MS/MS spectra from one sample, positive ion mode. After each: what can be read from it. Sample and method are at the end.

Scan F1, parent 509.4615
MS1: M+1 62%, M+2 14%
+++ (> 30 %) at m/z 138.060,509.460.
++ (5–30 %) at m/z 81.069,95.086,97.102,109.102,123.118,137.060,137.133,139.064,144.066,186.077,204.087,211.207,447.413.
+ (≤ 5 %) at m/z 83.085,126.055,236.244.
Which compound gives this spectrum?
Small ions: 144.066 C6H10NO3+, 137.133 C10H17+, 123.118 C9H15+, 109.102 C8H13+, 97.102 C7H13+, 95.086 C7H11+, 83.085 C6H11+. No formula scored well. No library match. Retention 559 s.

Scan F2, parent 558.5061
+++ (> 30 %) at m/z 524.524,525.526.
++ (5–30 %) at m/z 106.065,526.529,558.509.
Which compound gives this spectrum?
Reads as inorganic or metal-containing ion. The spectrum may be mixed. Retention 883 s.

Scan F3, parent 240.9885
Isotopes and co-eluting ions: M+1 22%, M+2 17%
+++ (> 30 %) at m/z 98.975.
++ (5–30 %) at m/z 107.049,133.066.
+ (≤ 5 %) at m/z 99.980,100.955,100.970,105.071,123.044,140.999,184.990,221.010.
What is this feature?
Reads as inorganic or metal-containing ion. Retention 89 s.

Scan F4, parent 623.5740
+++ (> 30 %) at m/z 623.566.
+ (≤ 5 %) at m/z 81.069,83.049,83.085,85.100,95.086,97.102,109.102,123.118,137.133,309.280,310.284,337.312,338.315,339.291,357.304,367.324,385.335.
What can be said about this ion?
Small ions: 137.133 C10H17+, 123.118 C9H15+, 109.102 C8H13+, 97.102 C7H13+, 95.086 C7H11+, 85.100 C6H13+, 83.085 C6H11+. Candidate ion formulas, none certain: C38H75N2O4+ (score 0.39, explains 80%). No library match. Retention 942 s.

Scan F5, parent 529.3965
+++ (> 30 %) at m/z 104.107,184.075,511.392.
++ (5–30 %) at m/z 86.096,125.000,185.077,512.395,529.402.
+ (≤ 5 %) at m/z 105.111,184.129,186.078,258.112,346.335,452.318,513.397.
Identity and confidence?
Small ions: 104.107 C5H14NO+, 86.096 C5H12N+. No formula scored well. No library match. The spectrum may be mixed. Retention 408 s.

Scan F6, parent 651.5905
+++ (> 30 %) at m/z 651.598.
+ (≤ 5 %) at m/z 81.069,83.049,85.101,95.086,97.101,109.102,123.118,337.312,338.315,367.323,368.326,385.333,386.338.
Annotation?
Small ions: 123.118 C9H15+, 109.102 C8H13+, 97.101 C7H13+, 95.086 C7H11+, 85.101 C6H13+. No formula scored well. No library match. The spectrum may be mixed. Retention 969 s.

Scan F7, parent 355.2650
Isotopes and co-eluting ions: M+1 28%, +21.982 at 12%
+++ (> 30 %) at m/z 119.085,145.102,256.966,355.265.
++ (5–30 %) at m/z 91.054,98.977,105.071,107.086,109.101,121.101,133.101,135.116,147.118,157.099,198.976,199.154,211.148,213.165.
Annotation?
Likely formula C24H38O4 ([M+H-2H2O]+, ion C24H35O2+). Retention 212 s.
Fragment ions: 355.265 C24H35O2+ precursor; 213.165 C16H21+; 211.148 C16H19+; 147.118 C11H15+; 145.102 C11H13+; 133.101 C10H13+; 121.101 C9H13+; 119.085 C9H11+; 109.101 C8H13+; 107.086 C8H11+; 105.071 C8H9+; 91.054 C7H7+
Ranked candidates for C24H38O4 [M+H-2H2O]+: 3alpha,12beta-Dihydroxy-5beta-chol-9(11)-en-24-oic Acid, CC(CCC(=O)O)C1CCC2C3CCC4CC(O)CCC4(C)C3=CC(O)C12C, p=0.14; CC(CCC(=O)O)C1CCC2C3C(O)CC4CCC=CC4(C)C3CC(O)C12C, p=0.09; none of these, p=0.77

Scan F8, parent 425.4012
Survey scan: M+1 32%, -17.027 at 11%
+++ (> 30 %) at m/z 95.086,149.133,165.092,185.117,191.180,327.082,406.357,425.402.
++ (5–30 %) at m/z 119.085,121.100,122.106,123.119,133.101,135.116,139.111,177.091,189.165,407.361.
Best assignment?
Candidate ion formulas, none certain: C27H53O3+ (score 0.69, explains 50%). The first would be C27H52O3 as [M+H]+. Assuming C27H53O3+: peaks explained: 191.180 C14H23+, 189.165 C14H21+, 149.133 C11H17+, 139.111 C9H15O+, 133.101 C10H13+, 95.086 C7H11+. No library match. Retention 976 s.

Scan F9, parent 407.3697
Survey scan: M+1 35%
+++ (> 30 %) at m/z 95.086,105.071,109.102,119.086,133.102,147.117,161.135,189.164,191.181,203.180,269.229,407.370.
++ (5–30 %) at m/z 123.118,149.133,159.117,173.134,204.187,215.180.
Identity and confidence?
Best ion formula, uncertain: C30H47+. This spectrum alone may not be enough to confirm it. Retention 989 s.
Fragment ions: 407.370 C30H47+ precursor; 215.180 C16H23+; 204.187 C15H24+•; 203.180 C15H23+; 191.181 C14H23+; 189.164 C14H21+; 173.134 C13H17+; 159.117 C12H15+; 149.133 C11H17+; 147.117 C11H15+; 133.102 C10H13+; 123.118 C9H15+; 119.086 C9H11+; 109.102 C8H13+; 105.071 C8H9+; 95.086 C7H11+

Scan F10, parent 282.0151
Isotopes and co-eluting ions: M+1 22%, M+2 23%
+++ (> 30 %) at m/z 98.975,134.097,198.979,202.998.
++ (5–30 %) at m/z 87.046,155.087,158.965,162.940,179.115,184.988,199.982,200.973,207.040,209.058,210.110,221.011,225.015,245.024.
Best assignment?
No formula scored well. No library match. Retention 128 s.

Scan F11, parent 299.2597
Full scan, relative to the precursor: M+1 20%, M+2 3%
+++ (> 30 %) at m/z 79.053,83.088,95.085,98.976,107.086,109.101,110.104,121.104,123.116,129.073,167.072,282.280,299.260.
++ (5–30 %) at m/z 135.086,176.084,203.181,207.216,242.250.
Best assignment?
Best ion formula, uncertain: C18H35O3+. Some main peaks are unassigned, so the spectrum may be mixed. Retention 660 s.

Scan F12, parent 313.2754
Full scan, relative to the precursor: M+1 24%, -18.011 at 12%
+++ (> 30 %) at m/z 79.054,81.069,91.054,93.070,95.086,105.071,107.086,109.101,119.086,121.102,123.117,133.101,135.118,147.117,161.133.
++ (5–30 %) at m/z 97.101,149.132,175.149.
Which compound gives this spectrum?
Likely formula C19H36O3 ([M+H]+, ion C19H37O3+). Retention 391 s.
Fragment ions: 161.133 C12H17+; 149.132 C11H17+; 147.117 C11H15+; 135.118 C10H15+; 133.101 C10H13+; 123.117 C9H15+; 121.102 C9H13+; 119.086 C9H11+; 109.101 C8H13+; 107.086 C8H11+; 105.071 C8H9+; 97.101 C7H13+; 95.086 C7H11+; 93.070 C7H9+; 91.054 C7H7+; 81.069 C6H9+; 79.054 C6H7+

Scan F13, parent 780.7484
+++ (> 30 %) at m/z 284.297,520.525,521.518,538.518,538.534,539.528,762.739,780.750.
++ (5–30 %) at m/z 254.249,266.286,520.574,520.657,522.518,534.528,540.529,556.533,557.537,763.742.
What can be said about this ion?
[M+H]+ of C49H97NO5; a weak lead is CCCCCCCCCCCCCCCC(O)C(CO)NC(=O)CC(CCCCCCCCCCCCC)OC(=O)CCCCCCCCCCCCCC or something close to it. The spectrum may be mixed. Retention 850 s.
Fragment ions: 780.750 C49H98NO5+ precursor; 762.739 C49H96NO4+ (H2O lost); 556.533 C34H70NO4+; 538.518 C34H68NO3+; 534.528 C35H68NO2+; 284.297 C18H38NO+; 266.286 C18H36N+; 254.249 C16H32NO+
Ranked candidates for C49H97NO5 [M+H]+: CCCCCCCCCCCCCCCC(O)C(CO)NC(=O)CC(CCCCCCCCCCCCC)OC(=O)CCCCCCCCCCCCCC, p=0.41; none of these, p=0.59

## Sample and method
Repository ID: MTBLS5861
